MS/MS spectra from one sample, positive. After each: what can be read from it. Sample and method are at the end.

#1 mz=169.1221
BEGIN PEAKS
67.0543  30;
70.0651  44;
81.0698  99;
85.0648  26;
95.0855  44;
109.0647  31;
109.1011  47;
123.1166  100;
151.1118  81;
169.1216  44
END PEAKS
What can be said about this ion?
Neutral losses: H2O to 151.1118, CH2O2 to 123.1166, C2H4O2 to 109.1011. Low-mass fragments fit 151.1118 C10H15O+, 123.1166 C9H15+, 81.0698 C6H9+. tR 3.3 min.

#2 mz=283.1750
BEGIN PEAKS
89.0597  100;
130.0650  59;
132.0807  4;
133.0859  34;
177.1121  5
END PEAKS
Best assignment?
Fragment formulas: 133.0859 C6H13O3+, 89.0597 C4H9O2+. [M+H]+ of C12H26O7, probably Hexaethylene glycol, OCCOCCOCCOCCOCCOCCO. tR 2.4 min.
Structure candidates for C12H26O7 [M+H]+, most likely first: 0.82 Hexaethylene glycol, OCCOCCOCCOCCOCCOCCO | 0.18 something else

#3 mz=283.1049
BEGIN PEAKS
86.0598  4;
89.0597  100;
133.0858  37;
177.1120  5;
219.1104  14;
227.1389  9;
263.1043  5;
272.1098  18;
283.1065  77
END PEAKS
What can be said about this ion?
Tentatively cyclo(-L-Phe-D-6-Hyp), O=C1C(Cc2ccccc2)N=C(O)C2(O)CCCN12 or a related isomer (C14H16N2O3, [M+Na]+). Class: Carboxylic acids and derivatives. Another ion of the same compound would help confirm this. tR 0.6 min.

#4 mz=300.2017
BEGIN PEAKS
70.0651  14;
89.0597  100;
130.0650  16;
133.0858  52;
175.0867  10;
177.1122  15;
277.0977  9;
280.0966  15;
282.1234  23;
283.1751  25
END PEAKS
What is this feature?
Fragments: 133.0858 C6H13O3+, 89.0597 C4H9O2+. Tentatively Hexaethylene glycol, OCCOCCOCCOCCOCCOCCO (C12H26O7, [M+NH4]+). tR 0.8 min.
Structure candidates for C12H26O7 [M+NH4]+, most likely first: 0.56 Hexaethylene glycol, OCCOCCOCCOCCOCCOCCO | 0.44 something else

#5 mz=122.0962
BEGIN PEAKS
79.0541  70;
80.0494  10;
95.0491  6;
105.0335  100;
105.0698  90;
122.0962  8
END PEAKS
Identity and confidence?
Fragment formulas: 105.0698 C8H9+, 80.0494 C5H6N+, 79.0541 C6H7+. Composition C8H12N+; not identified further. tR 0.7 min.

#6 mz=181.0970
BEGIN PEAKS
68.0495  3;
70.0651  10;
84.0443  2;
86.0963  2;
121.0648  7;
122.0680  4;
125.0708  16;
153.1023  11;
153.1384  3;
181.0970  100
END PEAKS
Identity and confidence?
Composition C9H13N2O2+; not identified further. This scan alone may not settle the call. tR 0.3 min.
Structure candidates, most likely first: 0.12 O=C1NC(CCO)C(=O)N2CCCC12 as [M+H-H2O]+ | 0.09 CC=C1NC(=O)C2CCCN2C1=O as [M+H]+ | 0.79 something else

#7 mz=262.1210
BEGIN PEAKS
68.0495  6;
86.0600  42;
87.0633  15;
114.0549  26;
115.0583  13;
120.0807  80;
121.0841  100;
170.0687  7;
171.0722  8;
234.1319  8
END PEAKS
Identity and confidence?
Low-mass fragments fit 120.0807 C8H10N+, 114.0549 C5H8NO2+, 86.0600 C4H8NO+. Possible markers: 120.0807 (phenylalanine immonium). tR 1.5 min.

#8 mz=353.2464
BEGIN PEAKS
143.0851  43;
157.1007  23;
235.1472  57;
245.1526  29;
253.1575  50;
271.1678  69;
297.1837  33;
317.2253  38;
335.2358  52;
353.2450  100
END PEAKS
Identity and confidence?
Neutral losses: H2O to 335.2358, 2 H2O to 317.2253, C4H8 to 297.1837. Low-mass fragments fit 157.1007 C12H13+, 143.0851 C11H11+. tR 3.2 min.

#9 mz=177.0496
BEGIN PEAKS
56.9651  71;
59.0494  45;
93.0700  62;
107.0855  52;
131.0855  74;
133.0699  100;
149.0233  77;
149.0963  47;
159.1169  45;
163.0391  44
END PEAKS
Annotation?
Unknown. tR 3.0 min.

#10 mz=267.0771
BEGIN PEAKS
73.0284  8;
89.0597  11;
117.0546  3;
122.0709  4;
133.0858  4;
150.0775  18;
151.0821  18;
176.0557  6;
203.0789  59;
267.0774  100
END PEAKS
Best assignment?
Likely formula C10H16N2O3S ([M+Na]+, ion C10H16N2NaO3S+). Another ion of the same compound would help confirm this. tR 0.3 min.

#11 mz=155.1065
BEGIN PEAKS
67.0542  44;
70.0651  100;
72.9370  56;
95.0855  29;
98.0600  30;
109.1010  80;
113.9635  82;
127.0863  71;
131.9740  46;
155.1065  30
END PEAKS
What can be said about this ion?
Neutral losses: CH2O2 to 109.1010, C2H4O2 to 95.0855. Low-mass fragments fit 109.1010 C8H13+, 98.0600 C5H8NO+, 67.0542 C5H7+. tR 3.1 min.

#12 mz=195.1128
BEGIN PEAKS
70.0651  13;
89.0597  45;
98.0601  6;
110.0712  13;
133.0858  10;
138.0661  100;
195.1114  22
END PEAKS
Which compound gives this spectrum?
Assigned ions: 98.0601 C5H8NO+, 70.0651 C4H8N+. Ion formula probably C10H15N2O2+. tR 1.8 min.

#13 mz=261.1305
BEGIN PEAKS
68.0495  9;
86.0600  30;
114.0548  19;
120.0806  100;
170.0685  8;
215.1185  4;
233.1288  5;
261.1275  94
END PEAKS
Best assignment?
Low-mass fragments fit 120.0806 C8H10N+, 114.0548 C5H8NO2+, 86.0600 C4H8NO+. Possible markers: 120.0806 (phenylalanine immonium). tR 2.3 min.

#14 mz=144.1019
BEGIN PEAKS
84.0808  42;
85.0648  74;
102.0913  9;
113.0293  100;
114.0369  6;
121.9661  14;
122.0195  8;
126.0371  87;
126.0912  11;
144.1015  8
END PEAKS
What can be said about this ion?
Fragment formulas: 126.0912 C7H12NO+, 102.0913 C5H12NO+, 85.0648 C5H9O+, 84.0808 C5H10N+. Composition C7H14NO2+; not identified further. tR 0.5 min.

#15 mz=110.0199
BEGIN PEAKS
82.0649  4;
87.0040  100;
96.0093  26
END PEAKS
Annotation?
Reads as magnesium adduct ion (MgC2H4N3O+). tR 2.2 min.

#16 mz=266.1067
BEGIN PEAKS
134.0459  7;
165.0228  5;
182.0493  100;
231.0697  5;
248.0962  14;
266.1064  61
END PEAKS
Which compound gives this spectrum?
Main product ions: 248.0962 C11H14N5S+, 231.0697 C11H11N4S+, 182.0493 C6H8N5S+, 134.0459 C5H4N5+. [M+H]+ of C11H15N5OS, probably CSc1nc(NCC=C(C)CO)c2[nH]cnc2n1. Class: Imidazopyrimidines. tR 2.7 min.
Structure candidates for C11H15N5OS [M+H]+, most likely first: 0.80 CSc1nc(NCC=C(C)CO)c2[nH]cnc2n1 | 0.20 something else

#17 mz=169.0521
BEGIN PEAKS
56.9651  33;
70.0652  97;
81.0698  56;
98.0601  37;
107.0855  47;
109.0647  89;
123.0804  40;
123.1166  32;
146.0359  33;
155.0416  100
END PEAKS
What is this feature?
Low-mass fragments fit 81.0698 C6H9+. tR 2.6 min.

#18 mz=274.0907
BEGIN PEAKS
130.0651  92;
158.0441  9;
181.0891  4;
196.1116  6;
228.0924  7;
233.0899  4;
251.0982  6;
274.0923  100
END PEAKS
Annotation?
Tentative formulas, best first: C15H16NO2S+ (score 0.16, explains 54%). Low-mass fragments fit 130.0651 C9H8N+. Possible markers: 130.0651 (indole methylene). tR 0.4 min.

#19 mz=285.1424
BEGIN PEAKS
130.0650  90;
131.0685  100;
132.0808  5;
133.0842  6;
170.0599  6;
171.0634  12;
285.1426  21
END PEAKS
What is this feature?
Low-mass fragments fit 132.0808 C9H10N+, 130.0650 C9H8N+. Possible markers: 130.0650 (indole methylene). tR 2.7 min.

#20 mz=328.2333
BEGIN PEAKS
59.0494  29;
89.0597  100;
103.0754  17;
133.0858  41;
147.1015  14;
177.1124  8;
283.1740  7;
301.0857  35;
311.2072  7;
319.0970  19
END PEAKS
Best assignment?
Assigned ions: 177.1124 C8H17O4+, 147.1015 C7H15O3+, 133.0858 C6H13O3+, 103.0754 C5H11O2+, 89.0597 C4H9O2+, 59.0494 C3H7O+. Tentatively COCCOCCOCCOCCOCCOCCOC (C14H30O7, [M+NH4]+). Class: Organooxygen compounds. tR 2.1 min.
Structure candidates for C14H30O7 [M+NH4]+, most likely first: 0.57 COCCOCCOCCOCCOCCOCCOC | 0.43 something else

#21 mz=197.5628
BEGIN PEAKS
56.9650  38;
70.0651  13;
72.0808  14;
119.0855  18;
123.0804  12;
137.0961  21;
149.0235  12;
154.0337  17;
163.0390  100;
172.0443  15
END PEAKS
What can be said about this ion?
No confident match or formula. tR 3.0 min.

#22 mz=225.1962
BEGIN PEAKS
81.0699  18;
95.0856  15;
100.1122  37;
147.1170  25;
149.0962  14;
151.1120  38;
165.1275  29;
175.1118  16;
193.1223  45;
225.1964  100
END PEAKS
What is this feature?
Ion formula probably C13H25N2O+. Another ion of the same compound would help confirm this. tR 3.4 min.

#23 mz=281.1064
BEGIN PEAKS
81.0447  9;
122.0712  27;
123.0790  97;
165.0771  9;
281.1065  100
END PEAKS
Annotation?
Assigned ions: 122.0712 C6H8N3+, 81.0447 C4H5N2+. Tentatively Cc1ncc(Cn2c(C)c(CCO)sc2=O)c(N)n1 (C12H16N4O2S, [M+H]+). tR 0.5 min.
Structure candidates for C12H16N4O2S [M+H]+, most likely first: 0.66 Cc1ncc(Cn2c(C)c(CCO)sc2=O)c(N)n1 | 0.34 something else

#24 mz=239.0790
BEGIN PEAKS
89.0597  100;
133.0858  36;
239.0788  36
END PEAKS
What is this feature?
Tentative formulas, best first: C7H16N2O5P+ (score 0.14, explains 84%). Low-mass fragments fit 133.0858 C6H13O3+, 89.0597 C4H9O2+. Possible markers: 133.0858 (polyethylene glycol unit), 89.0597 (polyethylene glycol unit). tR 0.4 min.

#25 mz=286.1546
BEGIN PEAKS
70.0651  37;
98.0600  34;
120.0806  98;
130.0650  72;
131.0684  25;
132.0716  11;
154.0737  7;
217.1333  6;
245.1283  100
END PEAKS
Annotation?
Main product ions: 245.1283 C14H17N2O2+, 120.0806 C8H10N+. Ion formula probably C16H20N3O2+. tR 2.7 min.

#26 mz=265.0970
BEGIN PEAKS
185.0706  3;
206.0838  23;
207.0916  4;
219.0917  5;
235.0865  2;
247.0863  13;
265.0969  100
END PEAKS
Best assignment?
Assigned ions: 247.0863 C16H11N2O+, 235.0865 C15H11N2O+, 219.0917 C15H11N2+, 207.0916 C14H11N2+, 185.0706 C11H9N2O+. [M+H]+ of C16H12N2O2, probably Perlolyrine, OCc1ccc(-c2nccc3c2[nH]c2ccccc23)o1. tR 2.8 min.
Structure candidates for C16H12N2O2 [M+H]+, most likely first: 0.74 Perlolyrine, OCc1ccc(-c2nccc3c2[nH]c2ccccc23)o1 | 0.26 something else

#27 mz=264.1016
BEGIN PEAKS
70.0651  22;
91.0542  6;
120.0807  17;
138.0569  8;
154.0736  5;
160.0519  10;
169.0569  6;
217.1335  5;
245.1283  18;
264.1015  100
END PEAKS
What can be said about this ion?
Low-mass fragments fit 91.0542 C7H7+, 70.0651 C4H8N+. Possible markers: 91.0542 (benzyl or tropylium), 70.0651 (proline immonium). tR 2.7 min.

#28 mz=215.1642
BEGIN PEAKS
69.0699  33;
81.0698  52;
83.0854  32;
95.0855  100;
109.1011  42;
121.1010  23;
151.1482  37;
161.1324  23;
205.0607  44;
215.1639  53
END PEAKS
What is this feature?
Assigned ions: 109.1011 C8H13+, 95.0855 C7H11+, 81.0698 C6H9+. Likely formula C12H22O3 ([M+H]+, ion C12H23O3+). tR 3.3 min.

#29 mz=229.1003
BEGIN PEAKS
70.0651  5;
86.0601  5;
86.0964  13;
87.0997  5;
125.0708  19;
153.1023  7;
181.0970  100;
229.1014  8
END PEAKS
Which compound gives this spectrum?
Assigned ions: 181.0970 C9H13N2O2+, 125.0708 C6H9N2O+, 86.0964 C5H12N+. Tentatively cyclo(methionylpropyl), CSCCC1NC(=O)C2CCCN2C1=O or a related isomer (C10H16N2O2S, [M+H]+). tR 0.5 min.
Structure candidates for C10H16N2O2S [M+H]+, most likely first: 0.57 cyclo(methionylpropyl), CSCCC1NC(=O)C2CCCN2C1=O | 0.43 something else

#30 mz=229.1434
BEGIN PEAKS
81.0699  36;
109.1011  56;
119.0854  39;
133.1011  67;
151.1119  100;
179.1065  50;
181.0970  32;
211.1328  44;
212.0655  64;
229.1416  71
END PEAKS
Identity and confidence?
Neutral losses: H2O to 211.1328. Low-mass fragments fit 151.1119 C10H15O+, 109.1011 C8H13+, 81.0699 C6H9+. tR 3.3 min.

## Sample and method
Species: Labrenzia alba
MS platform: Q Exactive Plus
Preparation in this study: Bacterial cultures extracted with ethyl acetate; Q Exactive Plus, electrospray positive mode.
Run details: material: bacterial culture extract from marine coral isolate; method: Q Exactive Plus, positive ESI; extract: ethyl acetate
Dataset: 18 Bacterial Strains 03092020
MassIVE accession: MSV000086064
